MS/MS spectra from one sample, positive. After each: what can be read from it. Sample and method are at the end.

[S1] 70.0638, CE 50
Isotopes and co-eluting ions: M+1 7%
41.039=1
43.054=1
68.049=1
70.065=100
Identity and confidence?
Best ion formula, uncertain: C4H8N+. (p = 0.88). Observed at 254 s.
Annotated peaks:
  m/z 70.065 precursor
  m/z 43.054 C3H7+ (HCN lost)
  m/z 41.039 C3H5+ (CH3N lost)

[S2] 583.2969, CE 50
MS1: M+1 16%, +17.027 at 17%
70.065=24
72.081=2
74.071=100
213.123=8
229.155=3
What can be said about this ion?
Best ion formula, uncertain: C27H43N4O10+. Another ion of the same compound would help confirm this. (p = 0.67). Observed at 254 s.
Annotated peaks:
  m/z 213.123 C10H17N2O3+
  m/z 70.065 C4H8N+

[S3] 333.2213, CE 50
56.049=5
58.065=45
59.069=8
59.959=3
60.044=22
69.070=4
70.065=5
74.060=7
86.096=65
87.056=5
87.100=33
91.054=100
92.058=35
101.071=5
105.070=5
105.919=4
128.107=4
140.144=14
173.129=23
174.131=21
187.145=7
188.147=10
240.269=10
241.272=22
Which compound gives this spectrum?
Likely formula C15H29N3O5 ([M+H]+, ion C15H30N3O5+). The selected precursor is its M+1 isotope peak. (p = 0.93). Observed at 254 s.

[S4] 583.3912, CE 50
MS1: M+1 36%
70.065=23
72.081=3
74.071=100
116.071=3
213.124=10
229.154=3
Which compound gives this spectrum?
Fragments with one fitting formula: 74.071 C2H8N3+, 70.065 C4H8N+. Commonly read as 70.065 (proline immonium), though other structures fit. Observed at 255 s.

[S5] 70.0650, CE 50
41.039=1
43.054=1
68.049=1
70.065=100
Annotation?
Composition C4H8N+; not identified further. Possibly formed in the source. (p = 0.99) The spectrum may be mixed. Observed at 256 s.
Annotated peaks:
  m/z 70.065 precursor
  m/z 43.054 C3H7+ (HCN lost)
  m/z 41.039 C3H5+ (CH3N lost)

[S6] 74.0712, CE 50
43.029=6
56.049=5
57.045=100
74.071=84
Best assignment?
Likely formula C2H7N3 ([M+H]+, ion C2H8N3+). (p = 0.99). Observed at 258 s.
Annotated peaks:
  m/z 74.071 precursor
  m/z 57.045 C2H5N2+ (NH3 lost)

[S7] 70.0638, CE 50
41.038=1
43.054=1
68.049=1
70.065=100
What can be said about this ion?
Best ion formula, uncertain: C4H8N+. (p = 0.88) The spectrum may be mixed. Observed at 259 s.
Annotated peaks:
  m/z 70.065 precursor
  m/z 43.054 C3H7+ (HCN lost)
  m/z 41.038 C3H5+ (CH3N lost)

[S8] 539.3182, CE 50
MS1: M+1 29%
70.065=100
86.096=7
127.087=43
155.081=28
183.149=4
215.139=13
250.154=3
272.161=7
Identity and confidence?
Tentatively CCC(C)C(NC(=O)C1CCCN1C(=O)CN)C(=O)NCC(=O)N1CCCC1C(=O)NC(C(=O)O)C(C)C or a related isomer (C25H42N6O7, [M+H]+). Class: Polypeptides. (p = 0.52). Observed at 260 s.
Annotated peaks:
  m/z 272.161 C12H22N3O4+
  m/z 215.139 C10H19N2O3+
  m/z 183.149 C10H19N2O+
  m/z 155.081 C7H11N2O2+
  m/z 127.087 C6H11N2O+
  m/z 86.096 C5H12N+
  m/z 70.065 C4H8N+
Structure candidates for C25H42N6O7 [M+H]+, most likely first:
  0.24 CCC(C)C(NC(=O)C1CCCN1C(=O)CN)C(=O)NCC(=O)N1CCCC1C(=O)NC(C(=O)O)C(C)C
  0.05 CC(C)CC(NC(=O)C1CCCN1C(=O)CN)C(=O)NCC(=O)N1CCCC1C(=O)NC(C(=O)O)C(C)C (in silico)
  0.71 not listed

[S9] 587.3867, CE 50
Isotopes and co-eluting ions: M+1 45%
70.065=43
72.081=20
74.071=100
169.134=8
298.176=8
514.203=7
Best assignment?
Fragments with one fitting formula: 74.071 C2H8N3+, 72.081 C4H10N+, 70.065 C4H8N+. Commonly read as 70.065 (proline immonium), though other structures fit. Observed at 260 s.

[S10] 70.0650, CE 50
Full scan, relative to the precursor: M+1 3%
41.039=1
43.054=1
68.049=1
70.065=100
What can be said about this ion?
Composition C4H8N+; not identified further. Possibly formed in the source. (p = 0.99). Observed at 260 s.
Annotated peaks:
  m/z 70.065 precursor
  m/z 43.054 C3H7+ (HCN lost)
  m/z 41.039 C3H5+ (CH3N lost)

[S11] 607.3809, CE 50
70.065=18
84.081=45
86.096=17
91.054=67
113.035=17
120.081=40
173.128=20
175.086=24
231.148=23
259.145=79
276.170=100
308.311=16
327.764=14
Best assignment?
Fragments with one fitting formula: 173.128 C8H17N2O2+, 120.081 C8H10N+, 113.035 C4H5N2O2+, 91.054 C7H7+, 86.096 C5H12N+, 84.081 C5H10N+, 70.065 C4H8N+. Commonly read as 120.081 (phenylalanine immonium), 91.054 (benzyl or tropylium), 86.096 (leucine or isoleucine immonium), though other structures fit. Observed at 261 s.

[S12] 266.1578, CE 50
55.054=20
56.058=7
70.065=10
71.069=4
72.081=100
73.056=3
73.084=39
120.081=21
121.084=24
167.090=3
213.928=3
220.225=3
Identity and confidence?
Likely formula C14H20N2O3 ([M+H]+, ion C14H21N2O3+). The selected precursor is its M+1 isotope peak. (p = 0.73). Observed at 263 s.

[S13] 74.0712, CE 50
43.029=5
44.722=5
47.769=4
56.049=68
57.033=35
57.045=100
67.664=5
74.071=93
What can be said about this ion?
Best ion formula, uncertain: C2H8N3+. The call may need more than this one scan. Observed at 263 s.

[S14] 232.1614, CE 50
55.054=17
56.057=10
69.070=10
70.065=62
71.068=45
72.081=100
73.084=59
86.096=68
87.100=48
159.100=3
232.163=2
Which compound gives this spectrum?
Unassigned. The spectrum may be mixed. Observed at 263 s.

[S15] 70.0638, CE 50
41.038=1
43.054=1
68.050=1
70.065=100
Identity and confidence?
Best ion formula, uncertain: C4H8N+. (p = 0.88) The spectrum may be mixed. Observed at 263 s.
Annotated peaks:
  m/z 70.065 precursor
  m/z 43.054 C3H7+ (HCN lost)
  m/z 41.038 C3H5+ (CH3N lost)

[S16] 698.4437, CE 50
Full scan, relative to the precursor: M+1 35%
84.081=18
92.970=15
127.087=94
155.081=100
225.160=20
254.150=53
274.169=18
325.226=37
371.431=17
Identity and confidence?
Fragments with one fitting formula: 155.081 C7H11N2O2+, 127.087 C6H11N2O+, 84.081 C5H10N+. Commonly read as 84.081 (lysine or pipecolate immonium), though other structures fit. Observed at 264 s.

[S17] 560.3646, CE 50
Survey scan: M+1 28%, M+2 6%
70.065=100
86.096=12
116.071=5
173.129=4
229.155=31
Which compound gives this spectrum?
Fragments with one fitting formula: 116.071 C5H10NO2+, 86.096 C5H12N+, 70.065 C4H8N+. Commonly read as 70.065 (proline immonium), though other structures fit. Observed at 265 s.

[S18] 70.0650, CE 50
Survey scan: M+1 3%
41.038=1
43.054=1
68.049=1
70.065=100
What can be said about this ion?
Composition C4H8N+; not identified further. Possibly formed in the source. (p = 0.99). Observed at 265 s.
Annotated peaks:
  m/z 70.065 precursor
  m/z 43.054 C3H7+ (HCN lost)
  m/z 41.038 C3H5+ (CH3N lost)

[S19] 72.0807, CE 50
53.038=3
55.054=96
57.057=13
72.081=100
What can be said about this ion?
Composition C4H10N+; not identified further. Possibly formed in the source. (p = 1.00). Observed at 265 s.
Annotated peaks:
  m/z 72.081 precursor
  m/z 55.054 C4H7+ (NH3 lost)

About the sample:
Sample origin: Escherichia coli
MS platform: Thermo Orbitrap Exploris 240
Run details: time: 2 h; material: culture supernatant; dose: 4x MIC; strain: clinical isolate
Data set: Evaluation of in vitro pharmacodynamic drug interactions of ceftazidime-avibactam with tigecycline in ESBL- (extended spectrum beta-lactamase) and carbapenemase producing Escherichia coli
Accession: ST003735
